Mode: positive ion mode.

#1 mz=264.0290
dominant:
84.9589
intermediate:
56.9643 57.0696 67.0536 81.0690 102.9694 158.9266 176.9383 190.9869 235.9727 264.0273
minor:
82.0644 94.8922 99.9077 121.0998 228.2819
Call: Small ions: 57.0696 C4H9+. Candidate ion formulas, none certain: C10H11NNaO4S+ (54% of fragment height). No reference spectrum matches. Elutes at 458 s.

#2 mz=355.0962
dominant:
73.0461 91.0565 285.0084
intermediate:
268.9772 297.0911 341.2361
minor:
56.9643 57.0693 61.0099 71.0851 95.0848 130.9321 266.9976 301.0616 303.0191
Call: Likely siloxane background ion. Elutes at 463 s.

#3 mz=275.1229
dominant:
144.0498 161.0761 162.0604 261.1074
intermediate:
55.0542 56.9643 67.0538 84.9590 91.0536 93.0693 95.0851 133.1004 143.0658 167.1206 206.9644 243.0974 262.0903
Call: Small ions: 133.1004 C10H13+, 93.0693 C7H9+, 91.0536 C7H7+, 67.0538 C5H7+, 55.0542 C4H7+. No formula scored well. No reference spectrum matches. Elutes at 478 s.

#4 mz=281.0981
dominant:
136.0611 [C5H6N5+] 162.0404 [C6H4N5O+]
intermediate:
84.9592 266.9980
minor:
73.0464 74.0595 91.0568 120.0648
Call: [M+H]+ of C10H12N6O4; best candidate, uncertain: 3-hydroxy-2-(7H-purin-6-ylcarbamoylamino)butanoic acid, CC(O)C(NC(=O)Nc1ncnc2nc[nH]c12)C(=O)O. Elutes at 479 s.
Candidates for C10H12N6O4 [M+H]+, with the chance of each: 3-hydroxy-2-(7H-purin-6-ylcarbamoylamino)butanoic acid, CC(O)C(NC(=O)Nc1ncnc2nc[nH]c12)C(=O)O, p=0.65; not listed, p=0.35

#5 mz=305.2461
dominant:
55.0539 [C4H7+] 56.9644 67.0538 [C5H7+] 69.0694 [C5H9+] 79.0535 [C6H7+] 81.0692 [C6H9+] 84.9590 93.0692 [C7H9+] 95.0848 [C7H11+] 105.0691 [C8H9+] 107.0847 [C8H11+] 109.1001 [C8H13+] 119.0849 [C9H11+] 121.1003 [C9H13+] 133.0991 135.1162 [C10H15+] 142.0168 147.1157 [C11H15+] 160.0271 163.1466 [C12H19+] 192.0321 259.0745 277.0839 305.2462 [C20H33O2+ precursor]
intermediate:
57.0296 79.0425 179.7915 201.9004 297.8926
Call: Ion formula C20H33O2+; adduct and structure open. Elutes at 479 s.

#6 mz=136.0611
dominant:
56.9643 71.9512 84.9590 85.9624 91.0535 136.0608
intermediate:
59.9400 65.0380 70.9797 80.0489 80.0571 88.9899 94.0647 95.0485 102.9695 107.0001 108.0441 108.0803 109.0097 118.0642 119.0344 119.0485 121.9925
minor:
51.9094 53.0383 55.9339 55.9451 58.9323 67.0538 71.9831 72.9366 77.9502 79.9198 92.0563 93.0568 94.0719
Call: Ion formula C5H6N5+; adduct and structure open. Some main peaks are unassigned, so the spectrum may be mixed. Elutes at 480 s.

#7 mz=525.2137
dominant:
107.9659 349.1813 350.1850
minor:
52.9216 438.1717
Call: Mass differences fit C6H8O6 to 349.1813. Candidate ion formulas, none certain: C26H37O9S+ (84% of fragment height). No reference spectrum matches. Elutes at 484 s.

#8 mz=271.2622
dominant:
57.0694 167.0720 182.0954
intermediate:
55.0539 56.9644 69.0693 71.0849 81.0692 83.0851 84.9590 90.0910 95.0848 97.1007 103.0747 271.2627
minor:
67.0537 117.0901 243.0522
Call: Best ion formula, uncertain: C17H35O2+. Some main peaks are unassigned, so the spectrum may be mixed. Elutes at 496 s.

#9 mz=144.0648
dominant:
56.0490 [C3H6N+ loss of C3H4O3] 69.0693 [C5H9+ loss of CHNO3] 70.0645 [C4H8N+ loss of C2H2O3] 84.0437 [C4H6NO+ loss of C2H4O2] 88.0386 [C3H6NO2+ loss of C3H4O] 98.0592 [C5H8NO+ loss of CH2O2] 98.0956 144.0648 [C6H10NO3+ precursor]
intermediate:
53.0383 [C4H5+ loss of C2H5NO3] 55.0175 [C3H3O+ loss of C3H7NO2] 55.0538 [C4H7+ loss of C2H3NO3] 56.9644 57.0332 [C3H5O+ loss of C3H5NO2] 58.0648 [C3H8N+ loss of C3H2O3] 60.0441 [C2H6NO+ loss of C4H4O2] 68.0490 [C4H6N+ loss of C2H4O3] 69.0328 [C4H5O+ loss of C2H5NO2] 80.0489 [C5H6N+ loss of CH2O2 + H2O] 84.0800 84.9591 86.0592 [C4H8NO+ loss of C2H2O2] 86.0956 96.0434 [C5H6NO+ loss of CH4O2] 111.9846 115.0534 116.0485 116.0611 116.1062 117.0692 126.0539 [C6H8NO2+ loss of H2O] 126.0903 129.9947
minor:
72.0805 [C4H10N+ loss of C2O3] 81.0331 [C5H5O+ loss of CH5NO2] 116.0699 [C5H10NO2+ loss of CO] 129.0660
Call: Ion formula C6H10NO3+; adduct and structure open. Elutes at 497 s.

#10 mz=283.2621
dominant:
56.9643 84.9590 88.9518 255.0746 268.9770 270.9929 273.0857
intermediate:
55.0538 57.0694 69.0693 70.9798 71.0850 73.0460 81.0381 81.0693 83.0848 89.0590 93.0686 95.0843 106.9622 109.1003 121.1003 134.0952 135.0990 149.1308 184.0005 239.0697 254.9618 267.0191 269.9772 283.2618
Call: Best ion formula, uncertain: C18H35O2+. Some main peaks are unassigned, so the spectrum may be mixed. Elutes at 504 s.

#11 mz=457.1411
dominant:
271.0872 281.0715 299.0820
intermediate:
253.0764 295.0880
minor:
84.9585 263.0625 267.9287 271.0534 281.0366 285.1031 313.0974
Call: Candidate ion formulas, none certain: C17H26N2NaO11+ (93% of fragment height). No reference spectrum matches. Elutes at 505 s.

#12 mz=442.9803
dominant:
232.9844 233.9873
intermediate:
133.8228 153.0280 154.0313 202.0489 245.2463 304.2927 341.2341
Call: Likely inorganic or metal-containing ion. Elutes at 512 s.

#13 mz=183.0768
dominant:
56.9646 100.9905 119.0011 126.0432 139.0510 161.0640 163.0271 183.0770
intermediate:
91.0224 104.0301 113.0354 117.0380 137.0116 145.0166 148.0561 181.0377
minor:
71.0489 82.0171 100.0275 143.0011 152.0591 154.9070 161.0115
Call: Best ion formula, uncertain: C11H12NaO+. This ion alone may not settle the call. Some main peaks are unassigned, so the spectrum may be mixed. Elutes at 514 s.

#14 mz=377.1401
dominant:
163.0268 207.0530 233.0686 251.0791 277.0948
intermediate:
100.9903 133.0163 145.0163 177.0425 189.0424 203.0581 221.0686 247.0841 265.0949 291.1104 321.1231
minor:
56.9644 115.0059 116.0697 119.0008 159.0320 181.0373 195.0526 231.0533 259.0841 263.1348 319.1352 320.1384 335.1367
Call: Likely metal adduct ion. Elutes at 514 s.

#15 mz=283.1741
dominant:
89.0589 [C4H9O2+] 268.9770 270.9933
intermediate:
55.0537 [C4H7+] 57.0694 [C4H9+] 69.0693 [C5H9+] 71.0850 [C5H11+] 81.0693 [C6H9+] 83.0847 [C6H11+] 84.9590 93.0690 [C7H9+] 95.0846 [C7H11+] 123.1165 [C9H15+] 133.0853 [C6H13O3+] 134.0956 135.0990 254.9606 266.9973
minor:
57.9126 97.0999 [C7H13+] 107.0854 [C8H11+] 109.9678
Call: Ion C12H27O7+, likely [M+H]+ of C12H26O7; structure open. Elutes at 515 s.
Candidates for C12H26O7 [M+H]+, with the chance of each: Hexaethylene glycol, OCCOCCOCCOCCOCCOCCO, p=0.33; not listed, p=0.67

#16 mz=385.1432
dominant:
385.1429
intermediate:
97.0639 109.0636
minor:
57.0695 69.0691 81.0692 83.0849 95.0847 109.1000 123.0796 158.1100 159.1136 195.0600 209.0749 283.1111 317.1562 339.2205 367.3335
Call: Small ions: 123.0796 C8H11O+, 109.1000 C8H13+, 109.0636 C7H9O+, 97.0639 C6H9O+, 95.0847 C7H11+, 83.0849 C6H11+, 81.0692 C6H9+, 69.0691 C5H9+, 57.0695 C4H9+. Candidate ion formulas, none certain: C13H25N2O11+ (77% of fragment height). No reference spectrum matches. Elutes at 516 s.

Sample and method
Species: Homo sapiens
Mass spectrometer: Orbitrap Fusion Lumos
Study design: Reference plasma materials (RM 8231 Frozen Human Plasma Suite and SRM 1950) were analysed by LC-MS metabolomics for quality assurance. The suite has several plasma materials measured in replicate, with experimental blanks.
Sample: method: C18 HSS T3, positive mode; material: plasma (NIST RM 8231 suite); extract: cold ethanol protein precipitation; group: suite 2 material B
Title: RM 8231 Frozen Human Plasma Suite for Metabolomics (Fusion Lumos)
